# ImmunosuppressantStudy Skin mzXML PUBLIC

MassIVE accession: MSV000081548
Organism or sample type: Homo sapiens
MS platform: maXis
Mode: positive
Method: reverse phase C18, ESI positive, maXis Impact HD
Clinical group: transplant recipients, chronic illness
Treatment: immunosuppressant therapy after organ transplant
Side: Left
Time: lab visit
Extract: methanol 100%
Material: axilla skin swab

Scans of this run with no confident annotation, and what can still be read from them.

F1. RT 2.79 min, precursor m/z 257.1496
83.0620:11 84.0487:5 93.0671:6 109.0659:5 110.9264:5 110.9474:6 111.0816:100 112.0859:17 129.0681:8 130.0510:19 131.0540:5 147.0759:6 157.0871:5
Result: Small ions: 147.0759 C5H11N2O3+, 130.0510 C5H8NO3+, 109.0659 C7H9O+.

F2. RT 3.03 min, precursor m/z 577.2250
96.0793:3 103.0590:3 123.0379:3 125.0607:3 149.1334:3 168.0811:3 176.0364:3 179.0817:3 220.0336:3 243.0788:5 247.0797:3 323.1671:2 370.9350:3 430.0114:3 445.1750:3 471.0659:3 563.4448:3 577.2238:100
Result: Composition C27H38NaO12+; not identified further. This ion alone may not settle the call.

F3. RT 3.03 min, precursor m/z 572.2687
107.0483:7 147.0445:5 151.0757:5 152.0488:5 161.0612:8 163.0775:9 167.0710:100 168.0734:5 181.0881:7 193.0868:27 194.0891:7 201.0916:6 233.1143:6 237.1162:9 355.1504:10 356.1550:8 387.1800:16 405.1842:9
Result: Fragments: 356.1550 C13H26NO10+, 193.0868 C11H13O3+, 167.0710 C9H11O3+, 107.0483 C7H7O+. Tentatively Ssioriside, COc1cc(CC(CO)C(COC2OCC(O)C(O)C2O)Cc2cc(OC)c(O)c(OC)c2)cc(OC)c1O or a related isomer (C27H38O12, [M+NH4]+). Likely class: Lignan glycosides. Estimated probability 0.66.
Chance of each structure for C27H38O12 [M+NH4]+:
66% Ssioriside, COc1cc(CC(CO)C(COC2OCC(O)C(O)C2O)Cc2cc(OC)c(O)c(OC)c2)cc(OC)c1O
34% not listed

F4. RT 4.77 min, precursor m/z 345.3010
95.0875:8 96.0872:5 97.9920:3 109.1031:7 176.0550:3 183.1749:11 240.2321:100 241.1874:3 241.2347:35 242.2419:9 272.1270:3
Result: Ion formula probably C19H39N2O3+. What was isolated is the M+2 isotope of that ion. Estimated probability 0.72.
